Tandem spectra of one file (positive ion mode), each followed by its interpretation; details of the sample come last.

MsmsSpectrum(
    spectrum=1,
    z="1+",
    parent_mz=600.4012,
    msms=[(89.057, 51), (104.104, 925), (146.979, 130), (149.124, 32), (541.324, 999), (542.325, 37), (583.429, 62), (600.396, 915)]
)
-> Ion formula probably C30H60NNaO7P+. A better scan would help confirm this. Retention 4.8 min.

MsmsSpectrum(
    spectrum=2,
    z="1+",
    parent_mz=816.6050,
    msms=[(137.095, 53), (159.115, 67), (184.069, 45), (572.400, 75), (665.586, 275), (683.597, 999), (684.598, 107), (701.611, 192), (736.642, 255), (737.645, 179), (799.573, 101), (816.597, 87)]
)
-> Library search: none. No formula scored well. Neutral losses: NH3 to 799.573, SO3 to 736.642. Retention 4.8 min.

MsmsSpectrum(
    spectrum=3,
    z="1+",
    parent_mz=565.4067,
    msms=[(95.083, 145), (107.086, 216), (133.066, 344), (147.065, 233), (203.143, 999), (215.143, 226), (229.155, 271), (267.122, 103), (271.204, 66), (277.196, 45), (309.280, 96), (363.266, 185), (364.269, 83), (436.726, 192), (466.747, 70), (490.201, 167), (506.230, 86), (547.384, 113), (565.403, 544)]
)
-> [M+H]+ of C40H52O2; a weak lead is Canthaxanthin (Euglenanone), CC(C=CC=C(C)C=CC1=C(C)C(=O)CCC1(C)C)=CC=CC=C(C)C=CC=C(C)C=CC1=C(C)C(=O)CCC1(C)C or something close to it. Likely class: Prenol lipids. Estimated probability 0.63. Retention 5.0 min.
Structure candidates for C40H52O2 [M+H]+, most likely first: Canthaxanthin (Euglenanone), CC(C=CC=C(C)C=CC1=C(C)C(=O)CCC1(C)C)=CC=CC=C(C)C=CC=C(C)C=CC1=C(C)C(=O)CCC1(C)C: 0.39; CC(C=CC=C(C)C=CC1=C(C)C(=O)CCC1(C)C)=CC=CC=C(C)C=CC=C(C)CCC1=C(C)C(=O)C=CC1(C)C: 0.05; not listed: 0.56

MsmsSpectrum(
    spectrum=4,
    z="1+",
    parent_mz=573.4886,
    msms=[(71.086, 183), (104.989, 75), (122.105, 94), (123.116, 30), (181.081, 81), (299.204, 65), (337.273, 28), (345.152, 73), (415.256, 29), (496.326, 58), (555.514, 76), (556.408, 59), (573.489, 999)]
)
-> Ion formula probably C37H65O4+. A better scan would help confirm this. Retention 5.4 min.

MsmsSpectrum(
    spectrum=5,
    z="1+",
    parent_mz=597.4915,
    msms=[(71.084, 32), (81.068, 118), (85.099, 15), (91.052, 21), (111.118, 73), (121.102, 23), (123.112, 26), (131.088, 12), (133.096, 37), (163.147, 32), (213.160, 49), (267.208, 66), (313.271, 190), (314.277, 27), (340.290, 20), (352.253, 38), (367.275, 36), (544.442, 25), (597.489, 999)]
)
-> Ion formula probably C39H65O4+. A better scan would help confirm this. Retention 5.5 min.

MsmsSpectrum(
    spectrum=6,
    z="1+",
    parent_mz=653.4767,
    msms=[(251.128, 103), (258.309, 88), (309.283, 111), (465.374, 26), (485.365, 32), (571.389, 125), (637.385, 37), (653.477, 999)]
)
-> Ion formula probably C39H66NaO6+. Another ion of the same compound would help confirm this. Retention 5.5 min.

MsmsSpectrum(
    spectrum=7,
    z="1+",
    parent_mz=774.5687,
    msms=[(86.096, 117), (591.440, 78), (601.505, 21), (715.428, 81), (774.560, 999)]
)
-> Ion formula probably C42H81NO9P+. A better scan would help confirm this. Estimated probability 0.71. Retention 5.5 min.

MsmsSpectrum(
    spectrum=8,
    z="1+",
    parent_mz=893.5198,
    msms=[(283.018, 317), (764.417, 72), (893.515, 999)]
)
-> Likely the lipid PI 37:5 (C46H79O13P, [M+Na]+). A better scan would help confirm this. Estimated probability 0.75. Retention 5.5 min.

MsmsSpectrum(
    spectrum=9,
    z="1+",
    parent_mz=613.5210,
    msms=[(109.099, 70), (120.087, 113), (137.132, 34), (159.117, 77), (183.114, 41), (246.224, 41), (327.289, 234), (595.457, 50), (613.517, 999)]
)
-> Ion formula probably C40H69O4+. A better scan would help confirm this. Estimated probability 0.83. Retention 5.7 min.

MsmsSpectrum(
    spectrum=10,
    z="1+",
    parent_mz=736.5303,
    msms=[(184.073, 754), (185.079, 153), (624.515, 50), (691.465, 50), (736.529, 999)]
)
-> Likely the lipid PC O-34:6 (C42H74NO7P, [M+H]+). Estimated probability 0.81. Retention 5.7 min.

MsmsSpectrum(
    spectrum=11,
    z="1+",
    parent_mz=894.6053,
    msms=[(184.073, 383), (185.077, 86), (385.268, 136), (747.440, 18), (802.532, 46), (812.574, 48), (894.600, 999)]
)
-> Ion formula probably C51H86NNaO8P+. Estimated probability 0.57. Retention 5.8 min.

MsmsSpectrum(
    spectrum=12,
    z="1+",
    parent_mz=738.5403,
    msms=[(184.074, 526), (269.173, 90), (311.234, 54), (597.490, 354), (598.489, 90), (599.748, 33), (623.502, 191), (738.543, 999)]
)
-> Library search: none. Ranked ion formulas (unconfirmed): C42H78NO5P2+, score 0.08. Retention 5.9 min.

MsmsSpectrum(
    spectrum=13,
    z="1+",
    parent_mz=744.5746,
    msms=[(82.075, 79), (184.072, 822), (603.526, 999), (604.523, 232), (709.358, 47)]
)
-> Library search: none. Ranked ion formulas (unconfirmed): C45H79NO5P+, score 0.10. Retention 6.4 min.

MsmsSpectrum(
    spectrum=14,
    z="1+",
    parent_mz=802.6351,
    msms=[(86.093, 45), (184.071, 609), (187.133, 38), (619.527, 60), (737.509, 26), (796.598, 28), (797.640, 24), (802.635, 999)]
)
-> Ion formula C45H89NO8P+; adduct and structure open. A better scan would help confirm this. Retention 6.6 min.

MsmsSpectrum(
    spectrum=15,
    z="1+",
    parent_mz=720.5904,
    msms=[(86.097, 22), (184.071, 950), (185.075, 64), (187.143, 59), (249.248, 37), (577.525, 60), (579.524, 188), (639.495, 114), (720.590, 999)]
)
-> Ion formula C40H83NO7P+; adduct and structure open. A better scan would help confirm this. Retention 6.7 min.

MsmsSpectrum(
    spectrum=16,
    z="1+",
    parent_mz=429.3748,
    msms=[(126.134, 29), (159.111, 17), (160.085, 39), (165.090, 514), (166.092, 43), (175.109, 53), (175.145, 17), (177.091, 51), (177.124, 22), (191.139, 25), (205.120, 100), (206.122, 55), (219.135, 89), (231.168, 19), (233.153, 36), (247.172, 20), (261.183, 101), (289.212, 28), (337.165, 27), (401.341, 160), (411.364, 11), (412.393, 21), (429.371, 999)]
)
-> Ion formula probably C29H49O2+. Retention 6.7 min.

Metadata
Mass spectrometer: 6560 Q-TOF LC/MS
Study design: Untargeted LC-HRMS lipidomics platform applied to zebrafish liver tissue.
Run type: pooled QC
Data set: Lipidomics of zebrafish liver tissues
